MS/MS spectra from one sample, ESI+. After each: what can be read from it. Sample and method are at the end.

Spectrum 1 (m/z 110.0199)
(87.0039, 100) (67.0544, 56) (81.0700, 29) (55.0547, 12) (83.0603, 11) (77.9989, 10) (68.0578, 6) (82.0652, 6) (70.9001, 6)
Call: Reads as magnesium adduct ion (MgC2H4N3O+). This scan alone may not settle the call. (p = 0.90). Elutes at 3.5 min.

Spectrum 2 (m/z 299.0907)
(107.0489, 100)(C7H7O+ (loss of C10H8O4)) (253.0842, 27) (239.0691, 17)(C15H11O3+ (loss of C2H4O2)) (281.0806, 12)(C17H13O4+ (loss of H2O)) (299.0893, 5)(C17H15O5+ (precursor))
Call: Likely formula C17H14O5 ([M+H]+, ion C17H15O5+). (p = 0.85). Elutes at 3.5 min.
Possible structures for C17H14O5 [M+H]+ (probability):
- O=C1C=C(c2ccc(O)cc2O)C(Cc2ccc(O)cc2)O1 0.49
- O=C(O)C=C1c2ccc(O)cc2OC1Cc1ccc(O)cc1 0.04
- O=C1OC(Cc2ccc(O)cc2)C(c2ccc(O)cc2)=C1O 0.03
- not listed 0.44

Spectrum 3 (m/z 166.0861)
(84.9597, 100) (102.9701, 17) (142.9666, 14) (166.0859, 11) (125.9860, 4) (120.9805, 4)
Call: Composition C9H12NO2+; not identified further. Much of the strong signal is not assigned to this ion. Elutes at 3.5 min.

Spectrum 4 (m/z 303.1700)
(180.1017, 100)(C10H14NO2+ (loss of C7H9NO)) (124.0755, 23)(C7H10NO+ (loss of C10H13NO2)) (257.1275, 17)(C15H17N2O2+ (loss of C2H6O)) (303.1682, 6)(C17H23N2O3+ (precursor))
Call: Ion formula probably C17H23N2O3+. (p = 0.53). Elutes at 3.5 min.

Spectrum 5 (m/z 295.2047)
(295.2050, 100)(C21H27O+ (precursor)) (277.1935, 20) (239.1438, 18) (221.1328, 13)(C17H17+ (loss of C4H10O)) (237.1633, 12)(C18H21+ (loss of C3H6O)) (251.1797, 11)(C19H23+ (loss of C2H4O)) (95.0854, 10)(C7H11+) (253.1959, 7) (195.1172, 6)(C15H15+ (loss of C6H12O)) (267.1008, 6)
Call: Composition C21H27O+; not identified further. (p = 0.99). Elutes at 3.6 min.

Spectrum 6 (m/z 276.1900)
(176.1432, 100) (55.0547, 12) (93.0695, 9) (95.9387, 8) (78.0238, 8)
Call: Fragments with one fitting formula: 55.0547 C4H7+. Formula: undetermined. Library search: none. Elutes at 3.6 min.

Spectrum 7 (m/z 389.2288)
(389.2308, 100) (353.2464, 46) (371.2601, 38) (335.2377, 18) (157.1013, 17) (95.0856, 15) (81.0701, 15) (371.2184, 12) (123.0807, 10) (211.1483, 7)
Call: Composition C21H34NaO5+; not identified further. This scan alone may not settle the call. Elutes at 3.6 min.

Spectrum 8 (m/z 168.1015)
(108.0807, 100)(C7H10N+ (loss of C2H4O2)) (84.9597, 77) (168.1015, 23)(C9H14NO2+ (precursor)) (102.9702, 13) (150.0913, 6)(C9H12NO+ (loss of H2O))
Call: Ion formula probably C9H14NO2+. This scan alone may not settle the call. (p = 0.71). Elutes at 3.7 min.

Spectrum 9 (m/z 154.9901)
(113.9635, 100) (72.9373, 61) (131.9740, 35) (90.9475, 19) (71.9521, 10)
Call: Likely inorganic or metal-containing ion. (p = 0.80). Elutes at 3.7 min.

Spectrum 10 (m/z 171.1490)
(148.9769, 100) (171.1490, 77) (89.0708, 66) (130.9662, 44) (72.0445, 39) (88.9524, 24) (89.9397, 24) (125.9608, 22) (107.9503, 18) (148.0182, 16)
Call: Ion formula probably C9H19N2O+. Much of the strong signal is not assigned to this ion. Elutes at 3.7 min.

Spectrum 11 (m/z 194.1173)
(194.1172, 100)(C11H16NO2+ (precursor)) (135.0438, 59)(C8H7O2+ (loss of C3H9N)) (71.9521, 19) (58.0655, 16)(C3H8N+ (loss of C8H8O2)) (130.9889, 10) (112.9783, 8) (111.9682, 6) (107.0489, 2)(C7H7O+ (loss of C4H9NO))
Call: Likely formula C11H16NO2 ([M]+, ion C11H16NO2+). (p = 0.81). Elutes at 3.8 min.
Possible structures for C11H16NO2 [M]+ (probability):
- (4-carboxyphenyl)methyl-trimethylazanium, C[N+](C)(C)Cc1ccc(C(=O)O)cc1 0.48
- (3-carboxyphenyl)methyl-trimethylazanium, C[N+](C)(C)Cc1cccc(C(=O)O)c1 0.03
- not listed 0.49

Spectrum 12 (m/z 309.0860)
(263.0809, 100)(C16H11N2O2+ (loss of CH2O2)) (309.0863, 84)(C17H13N2O4+ (precursor)) (281.0914, 38)(C16H13N2O3+ (loss of CO)) (264.0845, 8)
Call: Likely Flazin, O=C(O)c1cc2c([nH]c3ccccc32)c(-c2ccc(CO)o2)n1 (C17H12N2O4, [M+H]+). (p = 0.75). Elutes at 3.8 min.
Possible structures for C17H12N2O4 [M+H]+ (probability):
- Flazin, O=C(O)c1cc2c([nH]c3ccccc32)c(-c2ccc(CO)o2)n1 0.75
- not listed 0.25

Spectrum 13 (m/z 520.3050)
(520.3046, 100)(C27H47NNaO5S+ (precursor)) (456.3081, 28)(C26H43NNaO4+ (loss of CH4OS)) (122.0575, 8)(C5H9NNaO+) (345.8130, 5)
Call: Ion formula probably C27H47NNaO5S+. This scan alone may not settle the call. (p = 0.83). Elutes at 3.9 min.

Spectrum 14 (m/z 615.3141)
(202.0832, 100)(C10H13NNaO2+) (148.0728, 36)(C7H11NNaO+) (313.1518, 32)(C16H22N2NaO3+) (366.1560, 24)(C22H21N3NaO+) (190.0835, 15)(C9H13NNaO2+) (615.3162, 15)(C33H44N4NaO6+ (precursor)) (490.2325, 13)(C28H32N3O5+ (loss of C5H12NNaO)) (325.1520, 13)(C17H22N2NaO3+) (491.2392, 11)(C28H36NaO6+ (loss of C5H8N4)) (315.1689, 9)(C18H23N2O3+)
Call: Tentatively Urobilinogen, CCC1=C(C)C(Cc2[nH]c(Cc3[nH]c(CC4NC(=O)C(C)=C4CC)c(C)c3CCC(=O)O)c(CCC(=O)O)c2C)NC1=O (C33H44N4O6, [M+Na]+). (p = 0.69). Elutes at 3.9 min.
Possible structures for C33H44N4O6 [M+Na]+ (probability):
- Urobilinogen, CCC1=C(C)C(Cc2[nH]c(Cc3[nH]c(CC4NC(=O)C(C)=C4CC)c(C)c3CCC(=O)O)c(CCC(=O)O)c2C)NC1=O 0.69
- CCC1=C(C)C(Cc2[nH]c(Cc3[nH]c(CC4NC(=O)C(CC)=C4C)c(C)c3CCC(=O)O)c(CCC(=O)O)c2C)NC1=O 0.08
- not listed 0.23

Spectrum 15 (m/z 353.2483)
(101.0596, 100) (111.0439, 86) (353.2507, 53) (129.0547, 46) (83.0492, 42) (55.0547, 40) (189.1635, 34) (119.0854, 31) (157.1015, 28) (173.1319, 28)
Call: Fragments with one fitting formula: 173.1319 C13H17+, 157.1015 C12H13+, 129.0547 C6H9O3+, 119.0854 C9H11+, 111.0439 C6H7O2+, 101.0596 C5H9O2+, 83.0492 C5H7O+, 55.0547 C4H7+. Formula: undetermined. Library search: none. Elutes at 3.9 min.

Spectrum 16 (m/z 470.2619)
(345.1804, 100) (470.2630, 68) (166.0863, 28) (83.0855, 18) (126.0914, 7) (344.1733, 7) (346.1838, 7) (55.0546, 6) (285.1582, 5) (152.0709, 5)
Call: Fragments with one fitting formula: 166.0863 C9H12NO2+, 152.0709 C8H10NO2+, 126.0914 C7H12NO+, 83.0855 C6H11+, 55.0546 C4H7+. Formula: undetermined. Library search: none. Elutes at 3.9 min.

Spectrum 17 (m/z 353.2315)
(111.0438, 100)(C6H7O2+) (101.0596, 91)(C5H9O2+) (210.0580, 52) (129.0544, 47)(C6H9O3+) (157.1013, 46)(C12H13+ (loss of C8H20O5)) (335.2376, 44) (55.0547, 32)(C4H7+) (83.0491, 32)(C5H7O+) (95.0853, 30)(C7H11+) (105.0697, 30)(C8H9+)
Call: Ion formula probably C20H33O5+. (p = 0.80). Elutes at 3.9 min.

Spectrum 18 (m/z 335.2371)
(335.2369, 100)(C24H31O+ (precursor)) (317.2262, 22)(C24H29+ (loss of H2O)) (210.1121, 11) (157.1004, 8)(C12H13+ (loss of C12H18O)) (211.1483, 8)(C16H19+ (loss of C8H12O)) (107.0855, 6)(C8H11+) (223.1503, 6) (209.1319, 5)(C16H17+ (loss of C8H14O)) (172.2127, 5) (93.0699, 5)(C7H9+)
Call: Composition C24H31O+; not identified further. This scan alone may not settle the call. (p = 0.94). Elutes at 3.9 min.
Possible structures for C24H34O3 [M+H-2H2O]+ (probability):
- 3-Oxo-5beta-chola-7,11-dien-24-oic Acid, CC(CCC(=O)O)C1CCC2C3=CCC4CC(=O)CCC4(C)C3C=CC21C 0.05
- CC12CCC(O)CC1=CC(O)C1C2CCC2(C)C(C3=CCCC3)C(=O)CC12 0.05
- not listed 0.90

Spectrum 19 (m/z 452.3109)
(452.3117, 100)(C24H42N3O5+ (precursor)) (110.0710, 62)(C5H8N3+) (156.0766, 28)(C6H10N3O2+) (140.0706, 20)(C7H10NO2+) (406.3035, 10) (249.0413, 7) (112.0872, 6)(C5H10N3+) (399.3245, 6) (226.1318, 6) (390.8402, 5)
Call: Likely formula C24H41N3O5 ([M+H]+, ion C24H42N3O5+). (p = 0.73). Elutes at 4.0 min.
Possible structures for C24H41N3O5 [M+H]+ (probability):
- O=C(O)CCCCCCCCCCCCCCCCC(=O)NC(Cc1cnc[nH]1)C(=O)O (in silico) 0.22
- not listed 0.78

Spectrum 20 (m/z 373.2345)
(373.2339, 100)(C21H34NaO4+ (precursor)) (355.2627, 59) (159.1163, 18)(C12H15+) (213.1634, 12)(C16H21+ (loss of C5H13NaO4)) (161.1323, 11)(C12H17+) (81.0701, 11)(C6H9+) (199.1478, 10)(C15H19+ (loss of C6H15NaO4)) (147.1172, 9)(C11H15+) (121.1014, 8)(C9H13+) (337.2516, 5)
Call: Ion formula probably C21H34NaO4+. (p = 0.50). Elutes at 4.1 min.
Possible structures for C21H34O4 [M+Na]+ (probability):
- Tetrahydrocorticosterone, CC12CC(O)C3C(CCC4CC(O)CCC43C)C1CCC2C(=O)CO 0.38
- not listed 0.62

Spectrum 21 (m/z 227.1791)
(227.1789, 100)(C17H23+ (precursor)) (157.0616, 44) (171.1173, 40)(C13H15+ (loss of C4H8)) (143.0854, 15)(C11H11+ (loss of C6H12)) (185.1332, 13)(C14H17+ (loss of C3H6)) (145.1015, 11)(C11H13+ (loss of C6H10)) (199.1482, 10)(C15H19+ (loss of C2H4)) (157.1017, 10)(C12H13+ (loss of C5H10)) (124.1094, 7) (131.0860, 7)(C10H11+ (loss of C7H12))
Call: Composition C17H23+; not identified further. (p = 0.99). Elutes at 4.1 min.
Possible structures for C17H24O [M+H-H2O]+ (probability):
- 1,1,4a,6-tetramethyl-3,4,9,9a-tetrahydro-2H-fluoren-9-ol, Cc1ccc2c(c1)C1(C)CCCC(C)(C)C1C2O 0.06
- CC1(C)CCC(C)(C)c2cc3c(cc21)CCC3O 0.04
- not listed 0.90

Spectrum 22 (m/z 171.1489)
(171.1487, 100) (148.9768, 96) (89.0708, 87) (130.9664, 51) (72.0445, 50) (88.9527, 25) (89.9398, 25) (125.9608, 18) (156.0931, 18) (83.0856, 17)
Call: Ion formula probably C9H19N2O+. Elutes at 4.1 min.

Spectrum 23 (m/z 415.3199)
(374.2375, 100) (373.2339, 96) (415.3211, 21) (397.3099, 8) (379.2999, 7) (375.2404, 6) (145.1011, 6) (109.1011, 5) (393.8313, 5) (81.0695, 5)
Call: Composition C27H43O3+; not identified further. This scan alone may not settle the call. Much of the strong signal is not assigned to this ion. Elutes at 4.1 min.

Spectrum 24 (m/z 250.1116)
(182.0491, 100)(C6H8N5S+ (loss of C5H8)) (250.1115, 49)(C11H16N5S+ (precursor)) (194.0491, 18)(C7H8N5S+ (loss of C4H8)) (69.0700, 14)(C5H9+ (loss of C6H7N5S)) (134.0459, 4)(C5H4N5+ (loss of C6H12S))
Call: Tentatively N-(3-methylbut-2-enyl)-2-methylsulfanyl-7H-purin-6-amine, CSc1nc(NCC=C(C)C)c2[nH]cnc2n1 (C11H15N5S, [M+H]+). (p = 0.62). Elutes at 4.2 min.
Possible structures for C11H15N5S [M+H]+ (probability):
- N-(3-methylbut-2-enyl)-2-methylsulfanyl-7H-purin-6-amine, CSc1nc(NCC=C(C)C)c2[nH]cnc2n1 0.62
- not listed 0.38

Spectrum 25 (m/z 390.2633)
(390.2637, 100)(C23H36NO4+ (precursor)) (272.2000, 21)(C18H26NO+ (loss of C5H10O3)) (290.2116, 7)(C18H28NO2+ (loss of C5H8O2)) (101.0598, 4)(C5H9O2+) (353.2494, 3) (371.2591, 2) (264.1153, 2) (145.9985, 2) (95.0854, 2)(C7H11+) (218.2238, 2)
Call: Composition C23H36NO4+; not identified further. This scan alone may not settle the call. (p = 0.95). Elutes at 4.2 min.

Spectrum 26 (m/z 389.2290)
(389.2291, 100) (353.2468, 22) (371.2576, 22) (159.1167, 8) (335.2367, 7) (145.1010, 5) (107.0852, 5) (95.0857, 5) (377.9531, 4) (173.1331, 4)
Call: Ion formula probably C21H34NaO5+. This scan alone may not settle the call. Elutes at 4.4 min.

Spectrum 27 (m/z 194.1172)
(194.1172, 100)(C11H16NO2+ (precursor)) (135.0438, 62)(C8H7O2+ (loss of C3H9N)) (71.9520, 34) (58.0655, 18)(C3H8N+ (loss of C8H8O2)) (112.9782, 13) (130.9888, 12) (111.9682, 12) (112.9663, 6)
Call: Likely formula C11H16NO2 ([M]+, ion C11H16NO2+). (p = 0.81). Elutes at 4.4 min.
Possible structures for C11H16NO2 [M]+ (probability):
- (4-carboxyphenyl)methyl-trimethylazanium, C[N+](C)(C)Cc1ccc(C(=O)O)cc1 0.48
- (3-carboxyphenyl)methyl-trimethylazanium, C[N+](C)(C)Cc1cccc(C(=O)O)c1 0.03
- not listed 0.49

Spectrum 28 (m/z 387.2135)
(387.2135, 100)(C21H32NaO5+ (precursor)) (369.2032, 11)(C21H30NaO4+ (loss of H2O)) (157.1069, 1) (377.8432, 1) (159.1163, 1)(C12H15+) (77.9057, 1)
Call: Ion formula probably C21H32NaO5+. (p = 0.56). Elutes at 4.4 min.

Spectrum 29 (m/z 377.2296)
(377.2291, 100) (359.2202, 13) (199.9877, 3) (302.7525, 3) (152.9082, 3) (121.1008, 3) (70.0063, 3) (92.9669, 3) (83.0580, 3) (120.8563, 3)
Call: Likely formula C20H34O5 ([M+Na]+, ion C20H34NaO5+). Elutes at 4.4 min.

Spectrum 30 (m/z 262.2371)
(262.2375, 100)(C14H32NO3+ (precursor)) (214.2162, 51)(C13H28NO+ (loss of CH4O2)) (88.0757, 16)(C4H10NO+ (loss of C10H22O2)) (122.0805, 8)(C4H12NO3+ (loss of C10H20)) (56.0500, 6)(C3H6N+) (215.2184, 4) (95.0863, 4)(C7H11+ (loss of C7H21NO3)) (191.8200, 4)
Call: Likely formula C14H31NO3 ([M+H]+, ion C14H32NO3+). (p = 0.80). Elutes at 4.4 min.
Possible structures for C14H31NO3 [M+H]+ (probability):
- N,N-bis(2-hydroxyethyl)decan-1-amine oxide, CCCCCCCCCC[N+]([O-])(CCO)CCO 0.35
- not listed 0.65

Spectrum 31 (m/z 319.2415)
(319.2415, 100)(C24H31+ (precursor)) (223.1480, 15)(C17H19+ (loss of C7H12)) (209.1320, 14)(C16H17+ (loss of C8H14)) (263.1792, 13)(C20H23+ (loss of C4H8)) (159.1168, 12)(C12H15+ (loss of C12H16)) (211.1476, 9)(C16H19+ (loss of C8H12)) (121.1008, 8)(C9H13+ (loss of C15H18)) (249.1624, 7) (95.0856, 7)(C7H11+) (109.1009, 7)(C8H13+)
Call: Ion formula probably C24H31+. (p = 0.77). Elutes at 4.4 min.

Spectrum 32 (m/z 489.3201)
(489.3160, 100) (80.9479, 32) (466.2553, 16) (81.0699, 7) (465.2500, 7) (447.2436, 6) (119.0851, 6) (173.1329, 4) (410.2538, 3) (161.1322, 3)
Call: Fragments with one fitting formula: 173.1329 C13H17+, 161.1322 C12H17+, 119.0851 C9H11+, 81.0699 C6H9+. Formula: undetermined. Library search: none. Elutes at 4.5 min.

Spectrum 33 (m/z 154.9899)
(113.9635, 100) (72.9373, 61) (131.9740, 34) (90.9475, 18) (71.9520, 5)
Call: Likely inorganic or metal-containing ion. (p = 0.80). Elutes at 4.6 min.

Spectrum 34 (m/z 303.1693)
(303.1690, 100)(C17H23N2O3+ (precursor)) (243.1488, 93)(C15H19N2O+ (loss of C2H4O2)) (166.0861, 14)(C9H12NO2+ (loss of C8H11NO)) (230.1408, 8) (244.1506, 7) (148.0754, 6)(C9H10NO+ (loss of C8H13NO2)) (124.0755, 6)(C7H10NO+ (loss of C10H13NO2))
Call: [M+H]+ of C17H22N2O3; a weak lead is CCC1=C(C)C(=O)NC1=Cc1[nH]c(C)c(CCC(=O)O)c1C or something close to it. (p = 0.52). Elutes at 4.6 min.
Possible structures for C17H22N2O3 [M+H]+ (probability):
- CCC1=C(C)C(=O)NC1=Cc1[nH]c(C)c(CCC(=O)O)c1C 0.29
- CCC1=C(CC)C(=Cc2[nH]cc(CCC(=O)O)c2C)NC1=O 0.05
- CCC1=C(C)C(=O)NC1=Cc1cc(C)c(CCCC(=O)O)[nH]1 0.04
- not listed 0.62

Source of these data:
Source: Rattus
Mass spectrometer: Q Exactive
Preparation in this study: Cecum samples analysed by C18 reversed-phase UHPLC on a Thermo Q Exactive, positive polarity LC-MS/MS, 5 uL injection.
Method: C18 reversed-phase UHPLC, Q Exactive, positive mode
Material: cecum
Data set: SEED - Rat Cecum
